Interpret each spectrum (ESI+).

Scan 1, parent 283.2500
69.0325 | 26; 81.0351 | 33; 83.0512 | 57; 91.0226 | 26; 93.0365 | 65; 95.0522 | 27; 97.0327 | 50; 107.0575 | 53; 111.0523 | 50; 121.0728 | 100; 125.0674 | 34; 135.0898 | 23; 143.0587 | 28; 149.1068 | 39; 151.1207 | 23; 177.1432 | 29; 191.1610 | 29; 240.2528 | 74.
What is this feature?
No formula scored well. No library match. Elutes at 7.3 min.

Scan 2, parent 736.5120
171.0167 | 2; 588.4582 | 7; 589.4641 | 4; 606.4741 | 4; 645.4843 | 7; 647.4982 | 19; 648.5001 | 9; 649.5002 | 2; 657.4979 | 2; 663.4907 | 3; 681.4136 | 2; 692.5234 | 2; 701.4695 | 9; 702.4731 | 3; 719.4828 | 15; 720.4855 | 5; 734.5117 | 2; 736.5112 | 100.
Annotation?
Precursor loses NH3 to 719.4828, H2O + NH3 to 701.4695. Tentative formulas, best first: C40H70N3O9+ (score 0.23, explains 90%); C38H71N3NaO9+ (score 0.14, explains 90%). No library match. Elutes at 7.3 min.

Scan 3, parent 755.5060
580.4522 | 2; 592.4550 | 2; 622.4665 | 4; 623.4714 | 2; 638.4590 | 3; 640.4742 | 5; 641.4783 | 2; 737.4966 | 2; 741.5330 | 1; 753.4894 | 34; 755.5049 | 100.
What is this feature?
Tentative formulas, best first: C40H71N2O11+ (score 0.08, explains 90%). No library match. Elutes at 7.5 min.

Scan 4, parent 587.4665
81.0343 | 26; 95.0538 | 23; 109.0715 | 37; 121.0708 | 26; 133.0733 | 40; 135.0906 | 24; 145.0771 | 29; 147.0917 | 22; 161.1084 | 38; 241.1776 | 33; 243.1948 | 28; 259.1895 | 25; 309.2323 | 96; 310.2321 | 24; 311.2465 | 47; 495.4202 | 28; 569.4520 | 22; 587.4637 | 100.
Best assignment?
Precursor loses H2O to 569.4520. Small ions: 81.0343 C5H5O+. No formula scored well. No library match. Elutes at 8.5 min.

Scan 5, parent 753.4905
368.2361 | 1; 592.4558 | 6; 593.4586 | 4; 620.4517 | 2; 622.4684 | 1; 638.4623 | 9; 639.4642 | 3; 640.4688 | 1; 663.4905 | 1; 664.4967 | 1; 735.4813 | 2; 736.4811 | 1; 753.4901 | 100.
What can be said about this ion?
Tentative formulas, best first: C40H69N2O11+ (score 0.08, explains 100%). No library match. Elutes at 7.5 min.

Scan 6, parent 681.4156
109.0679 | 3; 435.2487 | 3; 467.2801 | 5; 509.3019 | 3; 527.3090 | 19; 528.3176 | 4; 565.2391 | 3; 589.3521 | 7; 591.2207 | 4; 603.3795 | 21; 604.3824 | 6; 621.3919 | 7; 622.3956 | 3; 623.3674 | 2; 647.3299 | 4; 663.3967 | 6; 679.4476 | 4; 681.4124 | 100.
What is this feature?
Likely Fucoxanthin, CC(=O)OC1CC(C)(C)C(=C=CC(C)=CC=CC(C)=CC=CC=C(C)C=CC=C(C)C(=O)CC23OC2(C)CC(O)CC3(C)C)C(C)(O)C1 (C42H58O6, [M+Na]+). Likely class: Prenol lipids. A better scan would help confirm this. Elutes at 6.9 min.
Chance of each structure for C42H58O6 [M+Na]+: Fucoxanthin, CC(=O)OC1CC(C)(C)C(=C=CC(C)=CC=CC(C)=CC=CC=C(C)C=CC=C(C)C(=O)CC23OC2(C)CC(O)CC3(C)C)C(C)(O)C1: 0.75; CC(=O)OC1CC(C)(C)C2(C=CC(C)=CC=CC(C)=CC=CC=C(C)C=CC=C(C)C(=O)CC34OC3(C)CC(O)CC4(C)C)OC2(C)C1: 0.03; not listed: 0.22
Fragment ions: 681.4124 precursor; 663.3967 C42H56NaO5+ (H2O lost); 527.3090 C33H44NaO4+

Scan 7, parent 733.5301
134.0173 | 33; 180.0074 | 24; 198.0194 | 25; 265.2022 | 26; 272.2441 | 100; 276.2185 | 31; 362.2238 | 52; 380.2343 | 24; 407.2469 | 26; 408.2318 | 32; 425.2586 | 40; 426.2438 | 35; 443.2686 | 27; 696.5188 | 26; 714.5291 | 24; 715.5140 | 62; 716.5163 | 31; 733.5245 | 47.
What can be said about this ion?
Precursor loses H2O to 715.5140. No formula scored well. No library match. Elutes at 7.6 min.

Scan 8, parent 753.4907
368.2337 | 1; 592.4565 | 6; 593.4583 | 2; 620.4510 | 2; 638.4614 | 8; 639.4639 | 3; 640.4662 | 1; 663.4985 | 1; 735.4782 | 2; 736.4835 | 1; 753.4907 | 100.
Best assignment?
Tentative formulas, best first: C45H70O7P+ (score 0.56, explains 100%). The first would be C45H69O7P as [M+H]+. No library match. Elutes at 7.4 min.

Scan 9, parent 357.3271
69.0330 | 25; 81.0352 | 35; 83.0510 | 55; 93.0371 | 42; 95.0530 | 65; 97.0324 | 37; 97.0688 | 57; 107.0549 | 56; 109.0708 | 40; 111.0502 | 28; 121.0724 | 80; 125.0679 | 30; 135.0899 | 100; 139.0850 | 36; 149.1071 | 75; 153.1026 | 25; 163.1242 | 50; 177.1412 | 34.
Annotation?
No formula scored well. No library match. Elutes at 7.1 min.

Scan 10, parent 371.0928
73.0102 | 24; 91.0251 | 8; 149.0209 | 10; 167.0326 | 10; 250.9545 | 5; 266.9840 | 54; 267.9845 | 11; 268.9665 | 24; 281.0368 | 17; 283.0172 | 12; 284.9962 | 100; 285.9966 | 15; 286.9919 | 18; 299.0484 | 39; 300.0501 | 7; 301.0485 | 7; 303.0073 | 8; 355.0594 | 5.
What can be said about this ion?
Reads as iron adduct ion (FeC14H23N2O6+). A better scan would help confirm this. Elutes at 7.2 min.

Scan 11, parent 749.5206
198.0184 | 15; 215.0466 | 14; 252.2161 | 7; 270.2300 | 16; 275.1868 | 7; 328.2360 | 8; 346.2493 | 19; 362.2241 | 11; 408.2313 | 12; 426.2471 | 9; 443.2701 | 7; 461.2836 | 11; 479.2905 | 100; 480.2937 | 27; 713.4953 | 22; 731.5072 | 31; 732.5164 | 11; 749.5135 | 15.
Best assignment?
Precursor loses H2O to 731.5072, 2 H2O to 713.4953. No formula scored well. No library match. Elutes at 6.9 min.

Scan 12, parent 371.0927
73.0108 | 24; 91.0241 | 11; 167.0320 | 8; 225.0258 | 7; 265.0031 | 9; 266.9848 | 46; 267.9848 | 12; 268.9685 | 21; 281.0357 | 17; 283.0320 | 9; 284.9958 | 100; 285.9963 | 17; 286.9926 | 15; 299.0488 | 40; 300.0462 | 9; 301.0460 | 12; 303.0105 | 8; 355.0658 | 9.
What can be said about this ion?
Reads as iron adduct ion (FeC14H23N2O6+). A better scan would help confirm this. Elutes at 7.9 min.

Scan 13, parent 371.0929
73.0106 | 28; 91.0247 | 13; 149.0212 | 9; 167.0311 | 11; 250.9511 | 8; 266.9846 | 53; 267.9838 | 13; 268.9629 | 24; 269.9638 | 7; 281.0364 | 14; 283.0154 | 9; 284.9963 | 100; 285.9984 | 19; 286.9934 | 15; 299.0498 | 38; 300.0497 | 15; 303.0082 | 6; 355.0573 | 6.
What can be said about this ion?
Reads as iron adduct ion (FeC14H23N2O6+). A better scan would help confirm this. Elutes at 7.3 min.

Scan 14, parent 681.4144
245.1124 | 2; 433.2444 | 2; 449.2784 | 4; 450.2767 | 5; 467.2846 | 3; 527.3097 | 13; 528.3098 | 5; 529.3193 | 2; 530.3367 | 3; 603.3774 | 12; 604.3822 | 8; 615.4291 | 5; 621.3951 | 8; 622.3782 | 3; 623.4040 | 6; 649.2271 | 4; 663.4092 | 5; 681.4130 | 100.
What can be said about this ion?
Likely Fucoxanthin, CC(=O)OC1CC(C)(C)C(=C=CC(C)=CC=CC(C)=CC=CC=C(C)C=CC=C(C)C(=O)CC23OC2(C)CC(O)CC3(C)C)C(C)(O)C1 (C42H58O6, [M+Na]+). Likely class: Prenol lipids. A better scan would help confirm this. Elutes at 6.8 min.
Chance of each structure for C42H58O6 [M+Na]+: Fucoxanthin, CC(=O)OC1CC(C)(C)C(=C=CC(C)=CC=CC(C)=CC=CC=C(C)C=CC=C(C)C(=O)CC23OC2(C)CC(O)CC3(C)C)C(C)(O)C1: 0.76; CC(=O)OC1CC(C)(C)C2(C=CC(C)=CC=CC(C)=CC=CC=C(C)C=CC=C(C)C(=O)CC34OC3(C)CC(O)CC4(C)C)OC2(C)C1: 0.03; not listed: 0.21
Fragment ions: 681.4130 precursor; 527.3097 C33H44NaO4+; 449.2784 C31H38NaO+; 245.1124 C13H18NaO3+

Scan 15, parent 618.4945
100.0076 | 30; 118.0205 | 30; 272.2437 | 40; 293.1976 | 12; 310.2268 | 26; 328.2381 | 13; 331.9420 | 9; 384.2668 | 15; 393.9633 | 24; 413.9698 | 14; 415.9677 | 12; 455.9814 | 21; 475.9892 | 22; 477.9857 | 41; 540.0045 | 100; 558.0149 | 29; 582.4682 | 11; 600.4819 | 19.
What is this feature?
Precursor loses H2O to 600.4819, 2 H2O to 582.4682. No formula scored well. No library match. Elutes at 7.9 min.

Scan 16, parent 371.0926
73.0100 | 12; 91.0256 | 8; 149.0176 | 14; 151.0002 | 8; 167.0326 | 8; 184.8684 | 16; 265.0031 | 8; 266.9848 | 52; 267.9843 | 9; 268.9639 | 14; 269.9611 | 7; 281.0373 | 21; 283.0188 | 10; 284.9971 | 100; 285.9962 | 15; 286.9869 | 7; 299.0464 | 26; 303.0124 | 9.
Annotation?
Reads as iron adduct ion (FeC14H23N2O6+). A better scan would help confirm this. Elutes at 7.9 min.

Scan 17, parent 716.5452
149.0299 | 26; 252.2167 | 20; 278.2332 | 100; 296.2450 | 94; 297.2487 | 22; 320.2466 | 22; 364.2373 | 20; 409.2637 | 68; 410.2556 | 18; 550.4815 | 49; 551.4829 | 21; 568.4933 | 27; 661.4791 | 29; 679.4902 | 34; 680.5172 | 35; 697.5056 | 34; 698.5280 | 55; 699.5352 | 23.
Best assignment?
Precursor loses H2O to 698.5280, 2 H2O to 680.5172. No formula scored well. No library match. Elutes at 7.5 min.

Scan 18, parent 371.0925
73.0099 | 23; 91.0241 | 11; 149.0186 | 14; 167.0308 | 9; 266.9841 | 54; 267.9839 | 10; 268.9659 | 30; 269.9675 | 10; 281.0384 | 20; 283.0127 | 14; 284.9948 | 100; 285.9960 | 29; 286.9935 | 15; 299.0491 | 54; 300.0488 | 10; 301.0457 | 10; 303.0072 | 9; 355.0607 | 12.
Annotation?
Reads as iron adduct ion (FeC14H23N2O6+). A better scan would help confirm this. Elutes at 7.9 min.

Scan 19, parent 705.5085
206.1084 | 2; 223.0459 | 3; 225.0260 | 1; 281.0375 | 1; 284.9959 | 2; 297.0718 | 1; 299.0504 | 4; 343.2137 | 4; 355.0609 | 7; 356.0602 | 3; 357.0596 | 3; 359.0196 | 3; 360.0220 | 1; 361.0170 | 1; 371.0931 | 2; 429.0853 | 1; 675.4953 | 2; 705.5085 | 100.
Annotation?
Precursor loses CH2O to 675.4953. No formula scored well. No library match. Elutes at 8.5 min.

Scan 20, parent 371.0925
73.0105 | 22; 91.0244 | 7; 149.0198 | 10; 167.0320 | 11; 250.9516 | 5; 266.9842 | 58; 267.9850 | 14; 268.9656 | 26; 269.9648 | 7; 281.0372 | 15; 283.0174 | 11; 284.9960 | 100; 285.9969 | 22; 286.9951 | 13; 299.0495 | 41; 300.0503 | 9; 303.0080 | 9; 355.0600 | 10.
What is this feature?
Reads as iron adduct ion (FeC14H23N2O6+). A better scan would help confirm this. Elutes at 7.8 min.

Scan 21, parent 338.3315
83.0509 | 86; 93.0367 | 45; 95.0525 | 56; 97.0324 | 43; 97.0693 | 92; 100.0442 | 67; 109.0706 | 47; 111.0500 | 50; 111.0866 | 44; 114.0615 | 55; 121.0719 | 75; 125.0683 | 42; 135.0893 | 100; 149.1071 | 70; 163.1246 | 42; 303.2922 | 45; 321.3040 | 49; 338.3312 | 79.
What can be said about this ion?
Precursor loses H2O + NH3 to 303.2922. No formula scored well. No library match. Elutes at 8.0 min.

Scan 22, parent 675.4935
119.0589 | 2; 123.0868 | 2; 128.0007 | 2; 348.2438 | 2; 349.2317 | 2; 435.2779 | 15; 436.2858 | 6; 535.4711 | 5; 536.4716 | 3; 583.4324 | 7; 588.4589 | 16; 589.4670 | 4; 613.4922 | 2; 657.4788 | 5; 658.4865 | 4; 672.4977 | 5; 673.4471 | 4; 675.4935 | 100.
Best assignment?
[M+Na]+ of C37H68N2O7; a weak lead is CC(C)CCCCCCCC=CCCC(=O)OC(CCCCCCCCCCCC(C)C)CC(=O)NCC(=O)NC(CO)C(=O)O or something close to it. Likely class: Carboxylic acids and derivatives. A better scan would help confirm this. Elutes at 8.9 min.
Chance of each structure for C37H68N2O7 [M+Na]+: CC(C)CCCCCCCC=CCCC(=O)OC(CCCCCCCCCCCC(C)C)CC(=O)NCC(=O)NC(CO)C(=O)O: 0.34; CCCCCC=CCCCCCCCC(=O)OC(CCCCCCCC)CCCCCCCC(=O)NCC(=O)NC(CO)C(=O)O: 0.11; not listed: 0.55
Fragment ions: 675.4935 precursor; 657.4788 C37H66N2NaO6+ (H2O lost); 613.4922 C36H66N2NaO4+ (CH2O3 lost)

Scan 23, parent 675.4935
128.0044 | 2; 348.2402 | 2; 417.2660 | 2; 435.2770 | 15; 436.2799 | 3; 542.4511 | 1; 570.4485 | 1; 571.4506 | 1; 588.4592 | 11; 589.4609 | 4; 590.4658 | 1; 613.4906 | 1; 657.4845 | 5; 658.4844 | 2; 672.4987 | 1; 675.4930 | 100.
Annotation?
[M+Na]+ of C37H68N2O7; a weak lead is CC(C)CCCCCCCC=CCCC(=O)OC(CCCCCCCCCCCC(C)C)CC(=O)NCC(=O)NC(CO)C(=O)O or something close to it. Likely class: Carboxylic acids and derivatives. Elutes at 8.9 min.
Chance of each structure for C37H68N2O7 [M+Na]+: CC(C)CCCCCCCC=CCCC(=O)OC(CCCCCCCCCCCC(C)C)CC(=O)NCC(=O)NC(CO)C(=O)O: 0.38; CCCCCC=CCCCCCCCC(=O)OC(CCCCCCCC)CCCCCCCC(=O)NCC(=O)NC(CO)C(=O)O: 0.13; CCCCCC=CCCCCCCCC(=O)OC(CCCCCCC)CCCCCCCCC(=O)NCC(=O)NC(CO)C(=O)O (in silico): 0.03; not listed: 0.46
Fragment ions: 675.4930 precursor; 657.4845 C37H66N2NaO6+ (H2O lost); 613.4906 C36H66N2NaO4+ (CH2O3 lost); 542.4511 C33H61NNaO3+; 435.2770 C25H39O6+

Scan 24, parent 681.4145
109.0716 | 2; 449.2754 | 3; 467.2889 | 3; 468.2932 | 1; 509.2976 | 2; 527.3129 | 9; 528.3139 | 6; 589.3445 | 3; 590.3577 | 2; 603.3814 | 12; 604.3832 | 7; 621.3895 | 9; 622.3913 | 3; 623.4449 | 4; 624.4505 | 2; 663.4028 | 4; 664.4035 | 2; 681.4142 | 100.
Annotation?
Likely Fucoxanthin, CC(=O)OC1CC(C)(C)C(=C=CC(C)=CC=CC(C)=CC=CC=C(C)C=CC=C(C)C(=O)CC23OC2(C)CC(O)CC3(C)C)C(C)(O)C1 or a close isomer (C42H58O6, [M+Na]+). Likely class: Prenol lipids. Elutes at 6.8 min.
Chance of each structure for C42H58O6 [M+Na]+: Fucoxanthin, CC(=O)OC1CC(C)(C)C(=C=CC(C)=CC=CC(C)=CC=CC=C(C)C=CC=C(C)C(=O)CC23OC2(C)CC(O)CC3(C)C)C(C)(O)C1: 0.39; CC(=O)OC1CC(C)(C)C2(C=CC(C)=CC=CC(C)=CC=CC=C(C)C=CC=C(C)C(=O)CC34OC3(C)CC(O)CC4(C)C)OC2(C)C1: 0.03; not listed: 0.58
Fragment ions: 681.4142 precursor; 663.4028 C42H56NaO5+ (H2O lost); 621.3895 C40H54NaO4+ (C2H4O2 lost); 589.3445 C35H50NaO6+ (C7H8 lost); 467.2889 C31H40NaO2+

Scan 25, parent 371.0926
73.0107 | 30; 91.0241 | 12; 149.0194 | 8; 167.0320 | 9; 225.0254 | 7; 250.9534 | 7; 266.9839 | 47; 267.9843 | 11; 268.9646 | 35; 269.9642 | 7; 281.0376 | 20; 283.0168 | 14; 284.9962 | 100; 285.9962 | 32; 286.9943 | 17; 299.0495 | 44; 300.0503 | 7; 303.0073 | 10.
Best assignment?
Reads as iron adduct ion (FeC14H23N2O6+). A better scan would help confirm this. Elutes at 7.2 min.

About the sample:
Species named by the depositors: Rivulariaceae
Acquired on: maXis
Sample: method: C18 reversed phase LC-MS/MS, maXis Q-TOF, ESI
Data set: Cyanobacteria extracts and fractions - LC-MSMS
